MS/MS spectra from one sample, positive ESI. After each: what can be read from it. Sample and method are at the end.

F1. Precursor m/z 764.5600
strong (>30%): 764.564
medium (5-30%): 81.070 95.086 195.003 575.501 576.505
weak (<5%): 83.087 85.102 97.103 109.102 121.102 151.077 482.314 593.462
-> By mass alone: 109.102 C8H13+, 95.086 C7H11+, 81.070 C6H9+. RT = 6.9 min

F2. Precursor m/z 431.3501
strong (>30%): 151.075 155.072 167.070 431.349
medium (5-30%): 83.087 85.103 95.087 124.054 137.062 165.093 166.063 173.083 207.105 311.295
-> Ion formula probably C28H47O3+. A better scan would help confirm this. RT = 6.9 min

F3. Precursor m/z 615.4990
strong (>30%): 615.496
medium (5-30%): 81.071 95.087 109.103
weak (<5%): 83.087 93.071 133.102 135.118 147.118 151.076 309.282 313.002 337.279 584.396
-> By mass alone: 151.076 C9H11O2+, 147.118 C11H15+, 133.102 C10H13+. RT = 6.9 min

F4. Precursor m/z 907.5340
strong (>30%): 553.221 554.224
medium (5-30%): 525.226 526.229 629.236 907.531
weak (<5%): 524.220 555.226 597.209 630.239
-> Ion formula probably C55H72N4NaO6+. RT = 6.9 min.
Candidates for C55H72N4O6 [M+Na]+, with the chance of each: Pheophytin-b, C=Cc1c(C)c2cc3nc(c4c5[nH]c(cc6nc(cc1[nH]2)C(C=O)=C6CC)c(C)c5C(=O)C4C(=O)OC)C(CCC(=O)OCC=C(C)CCCC(C)CCCC(C)CCCC(C)C)C3C, p=0.13; none of these, p=0.87
Peaks: 907.531: precursor; 629.236: C35H34N4NaO6+; 553.221: C33H30N4NaO3+

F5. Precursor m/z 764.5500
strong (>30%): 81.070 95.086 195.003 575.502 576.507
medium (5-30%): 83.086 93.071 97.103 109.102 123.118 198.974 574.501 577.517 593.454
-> By mass alone: 109.102 C8H13+, 95.086 C7H11+, 83.086 C6H11+, 81.070 C6H9+. RT = 7.0 min

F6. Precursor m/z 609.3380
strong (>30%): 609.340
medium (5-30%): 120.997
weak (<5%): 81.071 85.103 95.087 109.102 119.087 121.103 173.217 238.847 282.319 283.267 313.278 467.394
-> Ion formula probably C34H50NaO8+. A better scan would help confirm this. RT = 7.0 min

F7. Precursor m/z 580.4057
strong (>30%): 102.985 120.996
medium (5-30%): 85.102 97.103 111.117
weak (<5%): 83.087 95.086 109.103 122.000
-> By mass alone: 111.117 C8H15+, 85.102 C6H13+. RT = 7.0 min

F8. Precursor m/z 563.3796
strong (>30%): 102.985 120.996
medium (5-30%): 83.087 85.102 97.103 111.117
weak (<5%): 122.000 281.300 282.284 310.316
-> By mass alone: 111.117 C8H15+, 85.102 C6H13+. RT = 7.0 min

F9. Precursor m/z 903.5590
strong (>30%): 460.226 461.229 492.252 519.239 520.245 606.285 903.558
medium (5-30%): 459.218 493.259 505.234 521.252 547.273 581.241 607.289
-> Likely formula C55H74N4O7 ([M+H]+, ion C55H75N4O7+). A better scan would help confirm this. RT = 7.0 min.
Candidates for C55H74N4O7 [M+H]+, with the chance of each: C=Cc1c(C)c2cc3nc(c4c5nc(cc6[nH]c(cc1[nH]2)c(C)c6CC)C(C)=C5C(=O)OC4(O)C(=O)OC)C(CCC(=O)OCC=C(C)CCCC(C)CCCC(C)CCCC(C)C)C3C, p=0.13; none of these, p=0.87
Peaks: 903.558: precursor; 606.285: C38H40NO6+; 581.241: C33H33N4O6+; 521.252: C29H35N3O6+•; 520.245: C29H34N3O6+; 505.234: C29H33N2O6+

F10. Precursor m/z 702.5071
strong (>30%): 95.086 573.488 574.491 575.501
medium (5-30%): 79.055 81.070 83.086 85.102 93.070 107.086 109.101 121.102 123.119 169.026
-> Ion formula probably C38H73NO8P+. RT = 7.1 min.
Candidates for C38H69O8P [M+NH4]+, with the chance of each: CCC=CCC=CCC=CCCCCCCCC(=O)OC(COC(=O)CCCCCCCCCCCCCCC)COP(=O)(O)OC, p=0.13; none of these, p=0.87
Peaks: 573.488: C37H65O4+; 169.026: C4H10O5P+; 121.102: C9H13+; 109.101: C8H13+; 107.086: C8H11+; 95.086: C7H11+; 93.070: C7H9+; 85.102: C6H13+; 83.086: C6H11+; 81.070: C6H9+; 79.055: C6H7+

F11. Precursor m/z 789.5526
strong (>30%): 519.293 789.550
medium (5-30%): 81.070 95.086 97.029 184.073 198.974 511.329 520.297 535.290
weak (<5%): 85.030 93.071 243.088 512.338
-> By mass alone: 97.029 C5H5O2+, 95.086 C7H11+, 81.070 C6H9+. RT = 7.1 min

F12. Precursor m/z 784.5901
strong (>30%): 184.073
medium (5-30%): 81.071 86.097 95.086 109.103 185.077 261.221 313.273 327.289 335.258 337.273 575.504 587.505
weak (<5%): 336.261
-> By mass alone: 95.086 C7H11+, 86.097 C5H12N+, 81.071 C6H9+. RT = 7.1 min

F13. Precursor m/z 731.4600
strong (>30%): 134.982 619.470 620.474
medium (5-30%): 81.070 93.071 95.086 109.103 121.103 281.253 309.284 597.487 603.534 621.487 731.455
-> Likely formula C40H69O8P ([M+Na]+, ion C40H69NaO8P+). Class: Glycerophospholipids. A better scan would help confirm this. RT = 7.1 min.
Candidates for C40H69O8P [M+Na]+, with the chance of each: CCC=CCC=CCC=CCCCCCCCC(=O)OC(COC(=O)CCCCCCCC=CCC=CCCCCC)COP(=O)(O)OC, p=0.30; CCC=CCC=CCC=CCCCCCCCCCC(=O)OC(COC(=O)CCCCCCCC=CCC=CCCC)COP(=O)(O)OC, p=0.09; CCC=CCC=CCC=CCC=CCCCCCCCCC(=O)OC(COC(=O)CCCCCCCC=CCCCC)COP(=O)(O)OC, p=0.04; CCC=CCC=CCC=CCCCCCC(=O)OC(COC(=O)CCCCCCCCCC=CCC=CCCCCC)COP(=O)(O)OC, p=0.04; none of these, p=0.53
Peaks: 621.487: C39H66NaO4+; 134.982: CH5NaO4P+; 95.086: C7H11+; 81.070: C6H9+

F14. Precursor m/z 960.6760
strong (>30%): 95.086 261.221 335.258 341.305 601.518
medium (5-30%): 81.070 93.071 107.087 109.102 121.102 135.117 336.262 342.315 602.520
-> By mass alone: 135.117 C10H15+, 121.102 C9H13+, 109.102 C8H13+, 95.086 C7H11+, 81.070 C6H9+. RT = 7.1 min

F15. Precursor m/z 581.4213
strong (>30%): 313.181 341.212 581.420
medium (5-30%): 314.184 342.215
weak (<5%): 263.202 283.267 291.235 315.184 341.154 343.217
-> Ion formula probably C37H57O5+. A better scan would help confirm this. RT = 7.1 min.
Peaks: 581.420: precursor; 341.212: C22H29O3+; 313.181: C20H25O3+

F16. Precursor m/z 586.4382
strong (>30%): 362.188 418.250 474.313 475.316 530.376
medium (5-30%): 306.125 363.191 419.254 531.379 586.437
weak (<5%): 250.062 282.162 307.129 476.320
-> Likely formula C36H60NO3P ([M+H]+, ion C36H61NO3P+). Class: Benzene and substituted derivatives. RT = 7.2 min.
Candidates for C36H60NO3P [M+H]+, with the chance of each: CCCCN(CCCC)P(=O)(Oc1ccc(C(C)(C)C)cc1C(C)(C)C)Oc1ccc(C(C)(C)C)cc1C(C)(C)C (in silico), p=0.11; CC(C)(C)c1cc(C(C)(C)C)c(OP(N)(=O)Oc2c(C(C)(C)C)cc(C(C)(C)C)cc2C(C)(C)C)c(C(C)(C)C)c1 (in silico), p=0.03; none of these, p=0.86
Peaks: 586.437: precursor; 530.376: C32H53NO3P+ (C4H8 lost); 474.313: C28H45NO3P+; 418.250: C24H37NO3P+; 362.188: C20H29NO3P+; 306.125: C16H21NO3P+; 250.062: C12H13NO3P+

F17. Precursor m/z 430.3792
strong (>30%): 164.083 165.091 430.380
medium (5-30%): 163.112 166.094 177.091 205.122
weak (<5%): 95.086 136.088 137.096 149.096 191.106 206.125 219.138
-> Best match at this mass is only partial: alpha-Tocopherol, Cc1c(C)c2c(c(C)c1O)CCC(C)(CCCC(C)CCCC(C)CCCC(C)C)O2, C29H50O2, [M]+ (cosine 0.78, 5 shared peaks). RT = 7.2 min

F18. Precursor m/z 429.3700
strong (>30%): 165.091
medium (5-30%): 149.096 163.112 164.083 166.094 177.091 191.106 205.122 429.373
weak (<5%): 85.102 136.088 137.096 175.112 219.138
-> Likely formula C29H48O2 ([M+H]+, ion C29H49O2+). Class: Prenol lipids. RT = 7.2 min.
Candidates for C29H48O2 [M+H]+, with the chance of each: C=C(C)CCCC(C)CCCC(C)CCCC1(C)CCc2c(C)c(O)c(C)c(C)c2O1, p=0.30; C=C(C)C(CCC(C)CCCC(C)C)CCC1(C)CCc2c(C)c(O)c(C)c(C)c2O1, p=0.03; none of these, p=0.67
Peaks: 429.373: precursor; 205.122: C13H17O2+; 191.106: C12H15O2+; 177.091: C11H13O2+; 165.091: C10H13O2+; 164.083: C10H12O2+•; 163.112: C11H15O+; 149.096: C10H13O+

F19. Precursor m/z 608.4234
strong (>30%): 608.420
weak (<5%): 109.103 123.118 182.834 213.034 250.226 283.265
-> Ion formula probably C36H60NNaO3P+. Another ion of the same compound would help confirm this. RT = 7.2 min

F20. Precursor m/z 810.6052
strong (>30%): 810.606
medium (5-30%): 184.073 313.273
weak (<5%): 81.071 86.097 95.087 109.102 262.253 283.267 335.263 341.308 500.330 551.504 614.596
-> Likely formula C46H84NO8P ([M+H]+, ion C46H85NO8P+). Class: Glycerophospholipids. A better scan would help confirm this. RT = 7.2 min.
Peaks: 810.606: precursor; 551.504: C35H67O4+; 313.273: C19H37O3+; 262.253: C18H32N+; 184.073: C5H15NO4P+; 109.102: C8H13+; 86.097: C5H12N+

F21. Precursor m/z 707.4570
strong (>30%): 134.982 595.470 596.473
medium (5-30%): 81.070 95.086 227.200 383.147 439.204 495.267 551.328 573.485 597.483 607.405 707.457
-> By mass alone: 95.086 C7H11+, 81.070 C6H9+. RT = 7.2 min

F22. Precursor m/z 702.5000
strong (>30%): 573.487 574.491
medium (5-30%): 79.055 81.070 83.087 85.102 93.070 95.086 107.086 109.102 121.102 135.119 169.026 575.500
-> By mass alone: 121.102 C9H13+, 109.102 C8H13+, 107.086 C8H11+, 95.086 C7H11+, 93.070 C7H9+, 85.102 C6H13+, 81.070 C6H9+, 79.055 C6H7+. RT = 7.2 min

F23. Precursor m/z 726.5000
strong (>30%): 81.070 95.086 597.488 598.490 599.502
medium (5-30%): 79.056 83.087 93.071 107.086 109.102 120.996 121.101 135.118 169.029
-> By mass alone: 121.101 C9H13+, 109.102 C8H13+, 107.086 C8H11+, 95.086 C7H11+, 93.071 C7H9+, 81.070 C6H9+. RT = 7.2 min

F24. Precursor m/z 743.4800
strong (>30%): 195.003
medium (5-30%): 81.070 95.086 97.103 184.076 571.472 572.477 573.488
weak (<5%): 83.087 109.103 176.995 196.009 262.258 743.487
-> By mass alone: 95.086 C7H11+, 81.070 C6H9+. RT = 7.2 min

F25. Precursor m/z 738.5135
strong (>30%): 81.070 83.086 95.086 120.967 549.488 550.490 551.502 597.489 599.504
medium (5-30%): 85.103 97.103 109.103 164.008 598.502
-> By mass alone: 95.086 C7H11+, 83.086 C6H11+, 81.070 C6H9+. RT = 7.2 min

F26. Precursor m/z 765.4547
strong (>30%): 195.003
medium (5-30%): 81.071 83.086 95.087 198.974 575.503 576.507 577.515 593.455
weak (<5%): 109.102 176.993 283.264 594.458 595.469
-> By mass alone: 83.086 C6H11+, 81.071 C6H9+. RT = 7.3 min

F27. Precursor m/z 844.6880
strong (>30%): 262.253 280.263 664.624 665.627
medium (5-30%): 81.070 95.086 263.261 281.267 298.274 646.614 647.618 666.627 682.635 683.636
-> A weak lead: HexCer 42:1;O4, C48H93NO10, [M+H]+. RT = 7.4 min.
Peaks: 683.636: C46H83O3+; 682.635: C42H84NO5+; 665.627: C46H81O2+; 664.624: C42H82NO4+; 646.614: C42H80NO3+; 298.274: C18H36NO2+; 280.263: C18H34NO+; 262.253: C18H32N+; 95.086: C7H11+; 81.070: C6H9+

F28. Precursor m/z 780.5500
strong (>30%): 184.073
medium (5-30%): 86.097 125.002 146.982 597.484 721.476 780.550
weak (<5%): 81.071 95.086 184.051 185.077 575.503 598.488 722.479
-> Ion formula probably C42H80NNaO8P+. Class: Glycerophospholipids. RT = 7.4 min.
Peaks: 780.550: precursor; 146.982: C2H5NaO4P+; 86.097: C5H12N+

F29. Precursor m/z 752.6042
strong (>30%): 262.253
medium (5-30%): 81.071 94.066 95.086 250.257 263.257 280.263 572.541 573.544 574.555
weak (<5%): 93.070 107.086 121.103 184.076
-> A weak lead: HexCer 38:3;O2, C44H81NO8, [M+H]+. RT = 7.5 min.
Peaks: 574.555: C38H72NO2+; 573.544: C35H73O5+; 572.541: C38H70NO2+; 280.263: C18H34NO+; 262.253: C18H32N+; 107.086: C8H11+; 95.086: C7H11+; 94.066: C6H8N+; 93.070: C7H9+; 81.071: C6H9+

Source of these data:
Organism or sample type: Zea mays
Mass spectrometer: Q-Exactive
Method: Q-Exactive LC-MS/MS
Health: infected
Dataset: 3D-Maize I
Tags: Maize, Metabolomics, LC-MS/MS
